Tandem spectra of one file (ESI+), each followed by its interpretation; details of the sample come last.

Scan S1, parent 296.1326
51.941 108
55.041 132
57.033 488 C3H5O+
66.019 172
67.032 156
68.037 105
69.032 192 C4H5O+
69.044 363 C3H5N2+
71.011 704
71.058 161
72.067 139
80.023 290 C3H2N3+
93.031 999
94.037 401
95.057 252
96.054 163 C4H6N3+
108.050 186
110.066 101
119.035 100
120.042 906
121.050 688
122.056 589
134.055 405 C3H8N3O3+
135.061 217
136.056 239
148.057 68
149.065 521
164.091 586
165.081 291
165.100 78
174.888 88
187.828 192
197.069 136
Result: [M+H]+ of C12H17N5O4, probably N6,N6-Dimethyladenosine, CN(C)c1ncnc2c1ncn2C1OC(CO)C(O)C1O. Estimated probability 0.88. RT 48 s.
Possible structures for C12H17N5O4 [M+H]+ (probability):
- N6,N6-Dimethyladenosine, CN(C)c1ncnc2c1ncn2C1OC(CO)C(O)C1O (0.88)
- none of these (0.12)

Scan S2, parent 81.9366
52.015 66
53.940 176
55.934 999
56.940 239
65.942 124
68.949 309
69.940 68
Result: Reads as inorganic or metal-containing ion. Estimated probability 0.80. RT 9 s.

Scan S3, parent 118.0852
50.016 321
51.022 73
52.047 52
52.999 126
55.934 320
57.059 325
58.064 999 C3H8N+ (loss of C2H4O2)
59.067 247
Result: Ion formula probably C5H12NO2+. Likely class: Carboxylic acids and derivatives. Estimated probability 0.89. RT 49 s.

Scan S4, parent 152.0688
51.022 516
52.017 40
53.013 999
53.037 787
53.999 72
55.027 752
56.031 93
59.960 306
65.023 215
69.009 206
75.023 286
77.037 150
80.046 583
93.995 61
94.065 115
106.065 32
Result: Ion formula probably C8H10NO2+. A better scan would help confirm this. Much of the strong signal is not assigned to this ion. RT 23 s.

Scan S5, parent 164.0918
51.009 33
51.021 32
52.017 99 C3H2N+
53.012 127 C2HN2+
53.025 79
54.020 107
54.033 44 C3H4N+
55.935 28
56.037 48
62.014 44
65.012 216 C3HN2+ (loss of C4H9N3)
66.021 999
67.028 283 C3H3N2+ (loss of C4H7N3)
68.033 33
68.053 33
71.058 37
77.012 37
77.037 25
78.032 22
79.027 93
80.037 32
81.027 54
81.045 22
92.019 27
93.030 160
94.039 104 C4H4N3+ (loss of C3H6N2)
95.041 68
107.029 52
119.033 41
122.050 54
Result: [M+H]+ of C7H9N5, probably 6-dimethylaminopurine, CN(C)c1ncnc2nc[nH]c12. Estimated probability 0.86. RT 33 s.
Possible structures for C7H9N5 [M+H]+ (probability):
- 6-dimethylaminopurine, CN(C)c1ncnc2nc[nH]c12 (0.86)
- none of these (0.14)

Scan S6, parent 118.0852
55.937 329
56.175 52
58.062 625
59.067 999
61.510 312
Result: Ion formula probably C5H12NO2+. Much of the strong signal is not assigned to this ion. RT 2 s.

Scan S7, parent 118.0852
51.007 130
55.932 92
58.066 999 C3H8N+ (loss of C2H4O2)
59.067 293
62.928 63
63.021 88
64.926 116
69.940 122
72.933 285
Result: The ion is C5H12NO2+. A better scan would help confirm this. Estimated probability 0.96. RT 9 s.

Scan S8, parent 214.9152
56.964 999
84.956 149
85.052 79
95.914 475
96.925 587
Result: Reads as inorganic or metal-containing ion. Estimated probability 0.80. RT 20 s.

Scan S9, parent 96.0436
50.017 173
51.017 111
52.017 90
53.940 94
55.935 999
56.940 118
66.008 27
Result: The ion is C5H6NO+. A better scan would help confirm this. Much of the strong signal is not assigned to this ion. RT 29 s.

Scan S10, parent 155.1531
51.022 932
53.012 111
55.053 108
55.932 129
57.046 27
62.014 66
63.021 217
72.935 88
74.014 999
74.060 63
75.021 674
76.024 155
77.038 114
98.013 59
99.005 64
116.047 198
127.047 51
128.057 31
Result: Ion formula probably C9H19N2+. A better scan would help confirm this. RT 64 s.

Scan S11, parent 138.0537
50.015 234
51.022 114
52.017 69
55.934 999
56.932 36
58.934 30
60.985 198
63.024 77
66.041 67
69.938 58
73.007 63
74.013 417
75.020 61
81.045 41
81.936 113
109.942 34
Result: The ion is C7H8NO2+. A better scan would help confirm this. Much of the strong signal is not assigned to this ion. RT 56 s.

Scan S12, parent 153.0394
51.021 174
52.030 33
53.014 999 C2HN2+
55.028 359 C2H3N2+ (loss of C3H2N2O2)
55.057 58
62.015 146
74.014 239
75.021 417
76.015 112
81.005 135
83.934 145
Result: Ion C5H5N4O2+, likely [M+H]+ of C5H4N4O2; structure open. A better scan would help confirm this. Estimated probability 0.80. RT 65 s.

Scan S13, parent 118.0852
58.064 999 C3H8N+ (loss of C2H4O2)
59.067 337
Result: The ion is C5H12NO2+. Likely class: Carboxylic acids and derivatives. Estimated probability 0.91. RT 60 s.

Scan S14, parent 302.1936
53.039 221 C4H5+
55.052 176
55.936 176
56.047 95
58.065 999 C3H8N+
66.044 55
67.055 140 C5H7+
72.935 88
73.030 64 C3H5O2+
79.051 350
80.050 87 C5H6N+
81.064 33
82.076 196
84.078 191
84.963 36
85.085 65
93.070 61 C7H9+
95.084 64 C7H11+
102.093 119
116.916 80
154.887 60
Result: Ion C15H28NO5+, likely [M+H]+ of C15H27NO5; structure open. A better scan would help confirm this. Estimated probability 0.76. RT 44 s.
Possible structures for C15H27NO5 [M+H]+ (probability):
- CC1(C)CC(OC(=O)CCC(=O)O)CC(C)(C)N1CCO (0.08)
- CC1(C)CC(O)CC(C)(C)N1CCOC(=O)CCC(=O)O (0.03)
- none of these (0.89)

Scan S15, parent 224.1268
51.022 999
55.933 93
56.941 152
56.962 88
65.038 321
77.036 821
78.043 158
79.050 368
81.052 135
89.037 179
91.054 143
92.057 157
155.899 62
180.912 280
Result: The ion is C12H18NO3+. A better scan would help confirm this. Much of the strong signal is not assigned to this ion. RT 16 s.

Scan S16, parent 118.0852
55.932 782
58.064 999 C3H8N+ (loss of C2H4O2)
58.141 33
63.021 215
Result: The ion is C5H12NO2+. A better scan would help confirm this. Estimated probability 0.96. RT 22 s.

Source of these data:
Species: Antarctic bacteria
MS platform: Agilent QTOF
Preparation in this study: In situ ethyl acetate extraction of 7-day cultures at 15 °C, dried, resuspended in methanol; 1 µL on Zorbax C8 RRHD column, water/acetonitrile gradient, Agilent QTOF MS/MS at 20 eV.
Run details: medium: ISP4
Title: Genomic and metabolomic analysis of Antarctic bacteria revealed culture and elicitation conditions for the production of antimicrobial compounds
